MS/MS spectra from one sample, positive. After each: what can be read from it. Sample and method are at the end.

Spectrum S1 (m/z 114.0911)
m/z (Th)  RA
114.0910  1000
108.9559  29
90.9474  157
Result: Ion formula C6H12NO+; adduct and structure open. A better scan would help confirm this. Elutes at 82 s.

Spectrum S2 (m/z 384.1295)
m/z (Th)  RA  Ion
384.1326  355  C17H22NO9+ (precursor)
364.0270  41
341.9940  37
301.0623  35
293.1229  33
292.0450  32
274.1062  35
262.0711  34
257.0216  32
249.0053  35
243.0555  37
223.0877  80
223.0630  64
222.0760  1000  C11H12NO4+
218.0345  42
207.0532  269
205.0520  42
177.0560  104
162.0521  35
147.0417  46
145.0261  73
Result: Ion formula probably C17H22NO9+. A better scan would help confirm this. (p = 0.82). Elutes at 86 s.

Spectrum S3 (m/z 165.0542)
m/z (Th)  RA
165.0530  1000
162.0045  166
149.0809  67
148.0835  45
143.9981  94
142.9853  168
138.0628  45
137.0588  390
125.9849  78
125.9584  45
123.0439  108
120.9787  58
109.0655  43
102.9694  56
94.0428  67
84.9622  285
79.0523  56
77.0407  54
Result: Ion formula C9H9O3+; adduct and structure open. A better scan would help confirm this. Elutes at 88 s.

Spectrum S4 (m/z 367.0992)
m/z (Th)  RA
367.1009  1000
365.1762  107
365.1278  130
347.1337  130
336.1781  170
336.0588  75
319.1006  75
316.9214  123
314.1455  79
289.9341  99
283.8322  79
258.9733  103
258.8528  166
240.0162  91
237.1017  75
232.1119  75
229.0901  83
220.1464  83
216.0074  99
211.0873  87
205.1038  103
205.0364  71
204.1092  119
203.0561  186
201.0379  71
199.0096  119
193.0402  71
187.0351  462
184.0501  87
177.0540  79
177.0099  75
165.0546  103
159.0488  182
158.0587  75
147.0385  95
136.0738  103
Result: Ion formula probably C15H20NaO9+. Elutes at 89 s.

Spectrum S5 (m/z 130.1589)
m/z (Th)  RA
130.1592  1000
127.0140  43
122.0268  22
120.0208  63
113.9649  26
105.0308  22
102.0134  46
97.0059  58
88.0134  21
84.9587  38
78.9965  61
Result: Ion formula probably C8H20N+. Elutes at 91 s.

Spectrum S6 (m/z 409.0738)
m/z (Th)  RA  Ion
409.0746  1000  C16H18NaO11+ (precursor)
407.1862  55
392.0647  26
373.0804  26
367.0833  28
343.0211  30
329.2816  30
297.0135  26
292.0526  41
289.1125  50
289.0775  24
276.0898  30
264.2608  26
259.0969  31
246.9878  27
233.0282  202
227.1049  24
215.0156  40  C6H8NaO7+
208.0247  27
199.0365  161  C10H8NaO3+
195.0342  26
194.1239  28
187.0224  48
178.0576  27
177.0555  407  C10H9O3+
177.0249  36
163.0407  38
162.0377  27
159.1034  31
156.9773  27
147.0407  36  C7H8NaO2+
146.0349  27
145.0285  65  C9H5O2+
134.0367  26
131.0894  27
88.0438  33
Result: Ion formula probably C16H18NaO11+. (p = 0.88). Elutes at 92 s.
Chance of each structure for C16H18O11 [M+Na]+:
- 0.14 O-Feruloylgalactaric acid, COc1cc(C=CC(=O)OC(C(=O)O)C(O)C(O)C(O)C(=O)O)ccc1O
- 0.86 none of these

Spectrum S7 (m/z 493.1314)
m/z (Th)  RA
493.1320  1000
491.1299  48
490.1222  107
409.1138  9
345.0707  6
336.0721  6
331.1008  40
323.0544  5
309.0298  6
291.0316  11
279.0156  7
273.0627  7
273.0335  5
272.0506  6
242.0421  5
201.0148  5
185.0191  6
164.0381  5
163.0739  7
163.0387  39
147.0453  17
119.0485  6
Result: Ion formula C21H26NaO12+; adduct and structure open. Elutes at 93 s.

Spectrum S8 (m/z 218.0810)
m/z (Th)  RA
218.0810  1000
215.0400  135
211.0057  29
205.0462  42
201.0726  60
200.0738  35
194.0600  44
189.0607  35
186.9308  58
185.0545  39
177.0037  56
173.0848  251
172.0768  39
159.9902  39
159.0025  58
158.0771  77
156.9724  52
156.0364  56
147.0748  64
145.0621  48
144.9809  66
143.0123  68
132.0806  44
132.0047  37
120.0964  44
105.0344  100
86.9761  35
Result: Ion C12H12NO3+, likely [M+H]+ of C12H11NO3; structure open. Elutes at 94 s.

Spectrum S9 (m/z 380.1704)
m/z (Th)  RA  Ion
380.1705  1000  C19H26NO7+ (precursor)
378.1596  19
361.0907  12
360.1231  14
354.6981  12
336.1377  19
328.0395  13
326.1408  19  C19H20NO4+ loss of 3 H2O
321.1320  17  C17H21O6+ loss of C2H5NO
317.1429  12
311.0584  13
308.8990  11
291.9368  17
271.0278  13
268.0591  13
264.1950  17  C16H26NO2+
260.1240  24
254.9113  17
233.0406  21
230.0126  15
228.1029  35  C14H14NO2+
221.0465  14
219.1186  25
218.1173  241  C13H16NO2+
214.0885  27
200.1063  58  C13H14NO+
195.0205  13
188.1073  15  C12H14NO+
182.9936  14
175.1009  16
174.0910  100  C11H12NO+
159.0686  19
147.0465  25
145.0537  25
139.0234  12  C3H7O6+
123.0370  13
Result: Ion C19H26NO7+, likely [M+H]+ of C19H25NO7; structure open. A better scan would help confirm this. (p = 0.90). Elutes at 96 s.

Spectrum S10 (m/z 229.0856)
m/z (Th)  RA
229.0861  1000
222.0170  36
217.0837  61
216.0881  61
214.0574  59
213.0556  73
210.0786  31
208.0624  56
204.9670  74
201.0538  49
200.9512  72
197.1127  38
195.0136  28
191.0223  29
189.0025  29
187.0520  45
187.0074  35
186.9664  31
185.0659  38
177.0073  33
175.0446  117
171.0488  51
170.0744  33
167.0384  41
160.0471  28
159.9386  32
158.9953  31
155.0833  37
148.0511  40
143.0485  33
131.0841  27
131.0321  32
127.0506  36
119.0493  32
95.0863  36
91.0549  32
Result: Ion formula probably C14H13O3+. Elutes at 97 s.

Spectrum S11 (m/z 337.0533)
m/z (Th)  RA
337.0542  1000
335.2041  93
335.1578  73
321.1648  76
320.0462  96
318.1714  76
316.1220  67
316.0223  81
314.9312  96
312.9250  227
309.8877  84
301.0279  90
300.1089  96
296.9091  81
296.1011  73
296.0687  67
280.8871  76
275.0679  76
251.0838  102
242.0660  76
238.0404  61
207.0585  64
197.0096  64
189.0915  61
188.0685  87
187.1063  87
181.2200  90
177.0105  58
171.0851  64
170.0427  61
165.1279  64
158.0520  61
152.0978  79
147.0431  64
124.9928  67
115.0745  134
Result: Ion formula C13H14NaO9+; adduct and structure open. This ion alone may not settle the call. Elutes at 98 s.

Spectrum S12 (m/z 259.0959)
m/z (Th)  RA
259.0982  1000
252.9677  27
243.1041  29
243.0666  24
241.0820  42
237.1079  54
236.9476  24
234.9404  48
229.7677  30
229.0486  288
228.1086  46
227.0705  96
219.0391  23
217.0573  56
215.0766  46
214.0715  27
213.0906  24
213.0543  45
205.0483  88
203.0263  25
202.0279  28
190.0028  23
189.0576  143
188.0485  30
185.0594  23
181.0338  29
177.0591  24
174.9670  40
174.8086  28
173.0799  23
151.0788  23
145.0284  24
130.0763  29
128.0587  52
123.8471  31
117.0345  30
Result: Ion formula C15H15O4+; adduct and structure open. Elutes at 100 s.

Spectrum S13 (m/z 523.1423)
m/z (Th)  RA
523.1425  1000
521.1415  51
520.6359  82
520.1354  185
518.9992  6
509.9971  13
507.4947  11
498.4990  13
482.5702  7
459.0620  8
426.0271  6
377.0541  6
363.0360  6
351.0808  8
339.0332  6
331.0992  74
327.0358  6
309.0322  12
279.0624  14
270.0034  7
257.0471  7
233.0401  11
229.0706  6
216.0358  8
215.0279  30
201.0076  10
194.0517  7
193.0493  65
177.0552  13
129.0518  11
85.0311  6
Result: Ion formula probably C22H28NaO13+. A better scan would help confirm this. Elutes at 100 s.

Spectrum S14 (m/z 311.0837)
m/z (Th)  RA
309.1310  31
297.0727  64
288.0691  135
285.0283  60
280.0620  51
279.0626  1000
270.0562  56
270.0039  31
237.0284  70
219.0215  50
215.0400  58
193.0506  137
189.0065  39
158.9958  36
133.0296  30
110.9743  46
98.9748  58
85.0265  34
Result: Reads as metal adduct ion. (p = 0.61). Elutes at 101 s.

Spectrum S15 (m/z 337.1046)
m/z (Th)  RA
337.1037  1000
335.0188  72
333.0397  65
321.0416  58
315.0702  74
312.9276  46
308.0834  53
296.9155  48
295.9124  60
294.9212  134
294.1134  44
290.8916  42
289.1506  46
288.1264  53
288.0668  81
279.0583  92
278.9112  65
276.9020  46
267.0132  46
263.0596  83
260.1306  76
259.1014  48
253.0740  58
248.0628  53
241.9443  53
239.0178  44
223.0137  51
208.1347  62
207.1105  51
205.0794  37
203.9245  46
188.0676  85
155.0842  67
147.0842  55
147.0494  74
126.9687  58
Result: Ion formula probably C18H18NaO5+. A better scan would help confirm this. Elutes at 102 s.

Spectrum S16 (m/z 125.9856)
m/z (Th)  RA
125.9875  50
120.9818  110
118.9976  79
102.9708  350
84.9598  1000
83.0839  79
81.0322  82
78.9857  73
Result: Reads as calcium adduct ion (CaC3H4NO2+). (p = 0.65). Elutes at 106 s.

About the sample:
Sample origin: Citrus sinensis
Mass spectrometer: maXis 4G
Preparation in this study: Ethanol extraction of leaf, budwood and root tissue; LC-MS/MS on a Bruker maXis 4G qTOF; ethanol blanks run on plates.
Run details: disease rating: 1; material: Roots; health: Survivor; setting: orchard grove; extract: ethanol; genotype: rootstock Swingle; strain: Hamlin scion
Data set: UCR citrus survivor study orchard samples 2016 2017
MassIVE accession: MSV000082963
